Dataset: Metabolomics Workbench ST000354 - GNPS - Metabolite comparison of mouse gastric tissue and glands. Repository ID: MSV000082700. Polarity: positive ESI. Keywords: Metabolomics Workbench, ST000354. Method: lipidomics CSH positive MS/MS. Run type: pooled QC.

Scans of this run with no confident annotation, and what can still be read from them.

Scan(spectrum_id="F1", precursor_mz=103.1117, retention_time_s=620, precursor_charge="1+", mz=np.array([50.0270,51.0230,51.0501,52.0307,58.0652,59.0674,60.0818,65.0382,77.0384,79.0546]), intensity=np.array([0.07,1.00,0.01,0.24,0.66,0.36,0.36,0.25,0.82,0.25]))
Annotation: Ion formula probably C6H15O+. This scan alone may not settle the call. Much of the strong signal is not assigned to this ion.

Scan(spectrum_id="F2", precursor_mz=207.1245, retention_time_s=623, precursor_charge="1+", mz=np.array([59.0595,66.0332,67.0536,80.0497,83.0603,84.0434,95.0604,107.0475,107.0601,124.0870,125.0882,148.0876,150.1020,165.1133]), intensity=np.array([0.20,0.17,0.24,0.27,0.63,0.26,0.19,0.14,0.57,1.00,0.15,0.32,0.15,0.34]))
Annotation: Ion formula probably C10H15N4O+. (p = 0.58).
Peaks: 59.0595 C2H7N2+ | 66.0332 C4H4N+ | 67.0536 C5H7+ | 80.0497 C5H6N+ | 83.0603 C4H7N2+ | 84.0434 C4H6NO+ | 95.0604 C5H7N2+ | 107.0475 C5H5N3+• | 107.0601 C6H7N2+ | 124.0870 C6H10N3+ loss of C4H5NO | 150.1020 C8H12N3+ loss of C2H3NO | 165.1133 C8H13N4+ loss of C2H2O

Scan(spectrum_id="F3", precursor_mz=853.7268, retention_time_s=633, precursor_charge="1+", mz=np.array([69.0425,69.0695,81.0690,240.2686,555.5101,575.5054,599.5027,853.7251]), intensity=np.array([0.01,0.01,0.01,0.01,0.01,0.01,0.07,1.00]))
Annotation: Ion formula probably C53H98NaO6+.
Peaks: 69.0695 C5H9+ | 81.0690 C6H9+ | 599.5027 C39H67O4+ | 853.7251 precursor

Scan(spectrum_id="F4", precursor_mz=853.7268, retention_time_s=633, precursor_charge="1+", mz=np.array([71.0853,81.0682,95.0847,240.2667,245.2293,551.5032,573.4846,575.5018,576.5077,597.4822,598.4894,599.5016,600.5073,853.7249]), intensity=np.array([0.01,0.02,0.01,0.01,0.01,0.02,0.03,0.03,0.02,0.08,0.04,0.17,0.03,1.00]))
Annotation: Ion formula probably C53H98NaO6+.
Peaks: 71.0853 C5H11+ | 95.0847 C7H11+ | 551.5032 C35H67O4+ | 597.4822 C37H66NaO4+ | 853.7249 precursor

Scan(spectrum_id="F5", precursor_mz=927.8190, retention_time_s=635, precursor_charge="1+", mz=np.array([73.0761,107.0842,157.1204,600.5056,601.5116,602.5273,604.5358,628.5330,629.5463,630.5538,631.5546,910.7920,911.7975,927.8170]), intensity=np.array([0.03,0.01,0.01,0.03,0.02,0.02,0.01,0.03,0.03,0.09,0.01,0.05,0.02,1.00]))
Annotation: Small ions: 73.0761 C3H9N2+.

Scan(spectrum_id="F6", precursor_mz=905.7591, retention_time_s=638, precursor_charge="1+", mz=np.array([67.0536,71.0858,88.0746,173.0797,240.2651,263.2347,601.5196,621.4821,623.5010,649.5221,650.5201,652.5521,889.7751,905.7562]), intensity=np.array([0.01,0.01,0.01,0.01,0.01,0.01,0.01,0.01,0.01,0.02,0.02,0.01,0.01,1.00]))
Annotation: Ion formula probably C57H102NaO6+.

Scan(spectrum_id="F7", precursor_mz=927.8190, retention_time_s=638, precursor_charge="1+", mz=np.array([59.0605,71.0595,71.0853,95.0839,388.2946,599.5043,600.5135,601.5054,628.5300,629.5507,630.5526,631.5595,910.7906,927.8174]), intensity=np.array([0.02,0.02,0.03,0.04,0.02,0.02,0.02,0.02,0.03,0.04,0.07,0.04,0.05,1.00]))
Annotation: Losses from the precursor: NH3 to 910.7906. Small ions: 71.0853 C5H11+, 59.0605 C2H7N2+.

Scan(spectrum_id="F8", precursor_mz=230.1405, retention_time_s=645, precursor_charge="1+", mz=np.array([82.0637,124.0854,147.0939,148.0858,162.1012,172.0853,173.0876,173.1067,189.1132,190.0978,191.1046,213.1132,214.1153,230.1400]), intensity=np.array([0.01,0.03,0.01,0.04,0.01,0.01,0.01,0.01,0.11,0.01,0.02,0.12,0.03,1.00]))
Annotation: Ion formula probably C12H16N5+. (p = 0.80).
Peaks: 148.0858 C8H10N3+ loss of C4H6N2 | 173.1067 C11H13N2+ loss of CH3N3 | 189.1132 C10H13N4+ loss of C2H3N | 213.1132 C12H13N4+ loss of NH3 | 230.1400 precursor

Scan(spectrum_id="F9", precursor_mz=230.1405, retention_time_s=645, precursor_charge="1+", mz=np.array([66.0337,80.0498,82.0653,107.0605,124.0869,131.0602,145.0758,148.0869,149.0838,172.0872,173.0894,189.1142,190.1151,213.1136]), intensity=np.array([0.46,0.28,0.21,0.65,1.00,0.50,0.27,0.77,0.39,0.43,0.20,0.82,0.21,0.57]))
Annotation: Ion formula probably C12H16N5+. This scan alone may not settle the call. (p = 0.78).
Peaks: 66.0337 C4H4N+ | 80.0498 C5H6N+ | 82.0653 C5H8N+ | 107.0605 C6H7N2+ | 124.0869 C6H10N3+ | 131.0602 C8H7N2+ loss of C4H9N3 | 145.0758 C9H9N2+ loss of C3H7N3 | 148.0869 C8H10N3+ loss of C4H6N2 | 172.0872 C10H10N3+ loss of C2H6N2 | 213.1136 C12H13N4+ loss of NH3

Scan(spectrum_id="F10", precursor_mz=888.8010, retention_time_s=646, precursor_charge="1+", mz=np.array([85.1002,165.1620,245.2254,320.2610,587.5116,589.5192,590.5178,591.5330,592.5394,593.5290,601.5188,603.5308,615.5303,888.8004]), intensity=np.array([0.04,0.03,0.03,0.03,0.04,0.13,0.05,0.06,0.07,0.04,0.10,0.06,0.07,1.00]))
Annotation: Composition C56H106NO6+; not identified further.

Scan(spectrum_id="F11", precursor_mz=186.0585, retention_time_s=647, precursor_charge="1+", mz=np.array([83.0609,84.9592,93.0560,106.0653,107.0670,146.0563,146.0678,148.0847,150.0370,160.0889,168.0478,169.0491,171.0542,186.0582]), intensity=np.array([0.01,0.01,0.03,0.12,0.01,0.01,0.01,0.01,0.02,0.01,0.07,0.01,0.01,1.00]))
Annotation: Ion C8H12NO2S+, likely [M+H]+ of C8H11NO2S; structure open. (p = 0.76).
Peaks: 106.0653 C7H8N+ loss of CH4O2S | 150.0370 C8H8NS+ loss of 2 H2O | 168.0478 C8H10NOS+ loss of H2O | 186.0582 precursor

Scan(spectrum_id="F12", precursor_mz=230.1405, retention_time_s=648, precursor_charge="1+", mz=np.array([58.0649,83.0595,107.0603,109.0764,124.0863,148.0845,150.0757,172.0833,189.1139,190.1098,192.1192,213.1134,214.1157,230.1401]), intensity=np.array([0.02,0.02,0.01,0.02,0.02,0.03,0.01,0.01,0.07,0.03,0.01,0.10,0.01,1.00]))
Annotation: Ion formula probably C12H16N5+. (p = 0.64).
Peaks: 58.0649 C3H8N+ | 83.0595 C4H7N2+ | 107.0603 C6H7N2+ | 109.0764 C6H9N2+ | 124.0863 C6H10N3+ | 189.1139 C10H13N4+ loss of C2H3N | 213.1134 C12H13N4+ loss of NH3 | 230.1401 precursor

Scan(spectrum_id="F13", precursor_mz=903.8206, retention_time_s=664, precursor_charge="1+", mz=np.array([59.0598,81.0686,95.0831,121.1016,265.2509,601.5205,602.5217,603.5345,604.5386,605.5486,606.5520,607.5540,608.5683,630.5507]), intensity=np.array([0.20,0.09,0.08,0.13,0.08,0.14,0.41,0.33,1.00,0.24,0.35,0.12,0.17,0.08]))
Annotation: Ion formula probably C57H108NO6+. The selected precursor is its M+1 isotope peak.

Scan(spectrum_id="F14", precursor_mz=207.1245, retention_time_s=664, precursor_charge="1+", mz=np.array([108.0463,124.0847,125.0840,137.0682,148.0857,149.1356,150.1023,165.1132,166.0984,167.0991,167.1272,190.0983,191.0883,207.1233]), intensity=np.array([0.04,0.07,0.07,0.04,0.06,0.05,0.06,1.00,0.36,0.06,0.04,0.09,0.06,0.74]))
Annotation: Composition C10H15N4O+; not identified further. This scan alone may not settle the call. (p = 0.95).
Peaks: 148.0857 C8H10N3+ loss of C2H5NO | 150.1023 C8H12N3+ loss of C2H3NO | 165.1132 C8H13N4+ loss of C2H2O | 207.1233 precursor

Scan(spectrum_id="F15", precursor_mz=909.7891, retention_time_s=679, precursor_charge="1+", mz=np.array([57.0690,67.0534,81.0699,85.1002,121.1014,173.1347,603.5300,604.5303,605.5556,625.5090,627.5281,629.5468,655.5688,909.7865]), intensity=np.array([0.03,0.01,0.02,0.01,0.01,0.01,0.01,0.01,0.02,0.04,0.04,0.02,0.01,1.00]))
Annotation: Ion formula probably C57H106NaO6+.

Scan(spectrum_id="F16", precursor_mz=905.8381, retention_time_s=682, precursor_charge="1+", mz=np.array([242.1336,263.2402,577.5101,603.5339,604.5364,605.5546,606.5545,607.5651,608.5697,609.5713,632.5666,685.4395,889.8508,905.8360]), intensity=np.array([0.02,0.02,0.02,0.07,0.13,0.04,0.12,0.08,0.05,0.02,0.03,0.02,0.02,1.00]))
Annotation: Composition C57H110NO6+; not identified further. The selected precursor is its M+1 isotope peak.

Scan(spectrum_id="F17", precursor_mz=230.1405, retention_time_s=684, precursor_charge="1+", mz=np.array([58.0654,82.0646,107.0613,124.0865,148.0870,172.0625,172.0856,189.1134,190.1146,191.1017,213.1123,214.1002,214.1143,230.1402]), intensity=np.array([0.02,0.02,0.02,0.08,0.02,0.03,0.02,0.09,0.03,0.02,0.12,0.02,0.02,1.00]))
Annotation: Ion formula probably C12H16N5+. (p = 0.80).
Peaks: 58.0654 C3H8N+ | 82.0646 C5H8N+ | 124.0865 C6H10N3+ | 148.0870 C8H10N3+ loss of C4H6N2 | 172.0856 C10H10N3+ loss of C2H6N2 | 189.1134 C10H13N4+ loss of C2H3N | 213.1123 C12H13N4+ loss of NH3 | 230.1402 precursor

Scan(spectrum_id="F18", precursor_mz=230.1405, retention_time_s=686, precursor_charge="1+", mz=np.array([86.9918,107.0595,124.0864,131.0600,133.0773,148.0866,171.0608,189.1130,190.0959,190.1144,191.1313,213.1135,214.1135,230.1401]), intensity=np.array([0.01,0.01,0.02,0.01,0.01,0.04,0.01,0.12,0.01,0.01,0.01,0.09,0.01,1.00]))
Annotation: Ion formula probably C12H16N5+. (p = 0.78).
Peaks: 107.0595 C6H7N2+ | 124.0864 C6H10N3+ | 131.0600 C8H7N2+ loss of C4H9N3 | 148.0866 C8H10N3+ loss of C4H6N2 | 189.1130 C10H13N4+ loss of C2H3N | 213.1135 C12H13N4+ loss of NH3 | 230.1401 precursor

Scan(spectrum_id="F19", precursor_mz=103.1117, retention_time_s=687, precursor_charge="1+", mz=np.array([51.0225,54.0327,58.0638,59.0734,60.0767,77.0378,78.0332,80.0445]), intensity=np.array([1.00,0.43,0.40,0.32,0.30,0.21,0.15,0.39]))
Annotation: Ion formula probably C6H15O+. This scan alone may not settle the call. Much of the strong signal is not assigned to this ion.

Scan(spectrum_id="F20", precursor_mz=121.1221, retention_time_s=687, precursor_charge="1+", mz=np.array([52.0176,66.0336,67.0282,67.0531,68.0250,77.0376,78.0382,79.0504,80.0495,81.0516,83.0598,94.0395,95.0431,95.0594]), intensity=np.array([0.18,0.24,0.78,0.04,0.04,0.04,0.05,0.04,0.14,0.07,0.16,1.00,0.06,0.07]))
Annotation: Unknown.

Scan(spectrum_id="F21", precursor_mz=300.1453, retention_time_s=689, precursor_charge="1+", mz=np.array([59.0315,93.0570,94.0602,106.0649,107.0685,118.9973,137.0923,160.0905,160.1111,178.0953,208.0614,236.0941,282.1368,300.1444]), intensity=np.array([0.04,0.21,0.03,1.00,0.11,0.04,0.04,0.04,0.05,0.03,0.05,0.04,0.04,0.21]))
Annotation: Formula candidates: C14H22NO6+ 0.71. If right, neutral C14H21NO6, [M+H]+. If C14H22NO6+: fragment formulas: 160.1111 C11H14N+, 118.9973 C3H3O5+, 106.0649 C7H8N+.

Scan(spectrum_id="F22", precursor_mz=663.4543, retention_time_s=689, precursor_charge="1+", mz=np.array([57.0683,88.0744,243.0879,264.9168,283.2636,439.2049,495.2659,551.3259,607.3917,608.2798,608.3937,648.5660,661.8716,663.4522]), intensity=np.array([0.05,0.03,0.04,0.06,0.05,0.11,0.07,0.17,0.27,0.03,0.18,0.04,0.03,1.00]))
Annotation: Ion formula probably C42H64O4P+. This ion alone may not settle the call.

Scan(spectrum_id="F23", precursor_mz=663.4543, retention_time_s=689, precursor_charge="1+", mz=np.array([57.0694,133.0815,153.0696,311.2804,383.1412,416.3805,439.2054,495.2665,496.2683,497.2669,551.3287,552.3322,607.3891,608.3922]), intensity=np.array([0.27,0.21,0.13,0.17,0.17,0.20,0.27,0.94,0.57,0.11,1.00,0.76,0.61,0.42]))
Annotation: [M+H]+ of C42H63O4P; probably Tris(2,4-di-tert-butylphenyl)phosphate, CC(C)(C)c1ccc(OP(=O)(Oc2ccc(C(C)(C)C)cc2C(C)(C)C)Oc2ccc(C(C)(C)C)cc2C(C)(C)C)c(C(C)(C)C)c1 or a near isomer. Likely class: Organic phosphoric acids and derivatives. (p = 0.72).
Peaks: 57.0694 C4H9+ | 153.0696 C12H9+ | 383.1412 C22H24O4P+ | 495.2665 C30H40O4P+ | 551.3287 C34H48O4P+ | 607.3891 C38H56O4P+ loss of C4H8
Ranked candidates for C42H63O4P [M+H]+: Tris(2,4-di-tert-butylphenyl)phosphate, CC(C)(C)c1ccc(OP(=O)(Oc2ccc(C(C)(C)C)cc2C(C)(C)C)Oc2ccc(C(C)(C)C)cc2C(C)(C)C)c(C(C)(C)C)c1, p=0.40 | none of these, p=0.60

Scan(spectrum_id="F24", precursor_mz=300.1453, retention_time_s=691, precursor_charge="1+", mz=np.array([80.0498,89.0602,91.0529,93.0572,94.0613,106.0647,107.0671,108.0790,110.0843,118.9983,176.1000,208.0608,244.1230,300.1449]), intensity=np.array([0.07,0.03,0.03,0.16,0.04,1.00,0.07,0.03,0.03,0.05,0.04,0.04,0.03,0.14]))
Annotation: Small ions: 106.0647 C7H8N+, 80.0498 C5H6N+. Formula candidates: C14H22NO6+ 0.37.

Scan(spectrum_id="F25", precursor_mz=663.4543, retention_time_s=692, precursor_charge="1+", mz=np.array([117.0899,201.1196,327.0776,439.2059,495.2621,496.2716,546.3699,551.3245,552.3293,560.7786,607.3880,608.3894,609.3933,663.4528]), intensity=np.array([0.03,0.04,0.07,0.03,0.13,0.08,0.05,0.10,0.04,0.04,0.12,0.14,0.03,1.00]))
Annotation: Ion formula probably C42H64O4P+. This ion alone may not settle the call.

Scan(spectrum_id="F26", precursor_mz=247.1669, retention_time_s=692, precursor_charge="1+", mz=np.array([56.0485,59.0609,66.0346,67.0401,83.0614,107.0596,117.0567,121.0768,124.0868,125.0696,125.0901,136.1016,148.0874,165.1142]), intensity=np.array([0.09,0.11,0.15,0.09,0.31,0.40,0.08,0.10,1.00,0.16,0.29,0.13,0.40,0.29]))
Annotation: Ion formula probably C12H19N6+. (p = 0.87).
Peaks: 56.0485 C3H6N+ | 59.0609 C2H7N2+ | 66.0346 C4H4N+ | 107.0596 C6H7N2+ | 121.0768 C7H9N2+ | 124.0868 C6H10N3+ | 148.0874 C8H10N3+ loss of C4H9N3

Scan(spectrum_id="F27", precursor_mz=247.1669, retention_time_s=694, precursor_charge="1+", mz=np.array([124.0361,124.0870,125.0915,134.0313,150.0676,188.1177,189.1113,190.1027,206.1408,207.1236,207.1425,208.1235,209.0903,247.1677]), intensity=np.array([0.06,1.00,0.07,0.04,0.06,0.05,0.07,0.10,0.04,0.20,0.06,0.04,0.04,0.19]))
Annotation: Ion formula probably C12H19N6+. This scan alone may not settle the call. (p = 0.85).
Peaks: 124.0870 C6H10N3+ | 188.1177 C11H14N3+ loss of CH5N3 | 247.1677 precursor

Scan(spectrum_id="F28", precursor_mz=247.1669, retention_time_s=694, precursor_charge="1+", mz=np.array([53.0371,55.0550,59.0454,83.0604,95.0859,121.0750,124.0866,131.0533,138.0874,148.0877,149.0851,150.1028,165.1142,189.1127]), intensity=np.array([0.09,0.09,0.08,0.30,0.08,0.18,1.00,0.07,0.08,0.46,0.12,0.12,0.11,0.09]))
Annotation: Ion formula probably C12H19N6+. This scan alone may not settle the call. (p = 0.85).
Peaks: 55.0550 C4H7+ | 83.0604 C4H7N2+ | 95.0859 C7H11+ | 121.0750 C7H9N2+ | 124.0866 C6H10N3+ | 150.1028 C8H12N3+ loss of C4H7N3 | 189.1127 C10H13N4+ loss of C2H6N2

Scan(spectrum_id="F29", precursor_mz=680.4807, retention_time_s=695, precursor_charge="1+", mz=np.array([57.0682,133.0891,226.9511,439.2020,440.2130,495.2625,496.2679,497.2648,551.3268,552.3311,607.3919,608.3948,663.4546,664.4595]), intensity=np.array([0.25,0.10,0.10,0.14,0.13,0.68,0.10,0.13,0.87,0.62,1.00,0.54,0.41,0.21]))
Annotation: [M+NH4]+ of C42H63O4P; probably Tris(2,4-di-tert-butylphenyl)phosphate, CC(C)(C)c1ccc(OP(=O)(Oc2ccc(C(C)(C)C)cc2C(C)(C)C)Oc2ccc(C(C)(C)C)cc2C(C)(C)C)c(C(C)(C)C)c1 or a near isomer. Likely class: Organic phosphoric acids and derivatives. (p = 0.83).
Peaks: 439.2020 C26H32O4P+ | 551.3268 C34H48O4P+ | 607.3919 C38H56O4P+ loss of C4H11N | 663.4546 C42H64O4P+ loss of NH3 | 664.4595 C42H65O4P+•
Ranked candidates for C42H63O4P [M+NH4]+: Tris(2,4-di-tert-butylphenyl)phosphate, CC(C)(C)c1ccc(OP(=O)(Oc2ccc(C(C)(C)C)cc2C(C)(C)C)Oc2ccc(C(C)(C)C)cc2C(C)(C)C)c(C(C)(C)C)c1, p=0.39 | none of these, p=0.61
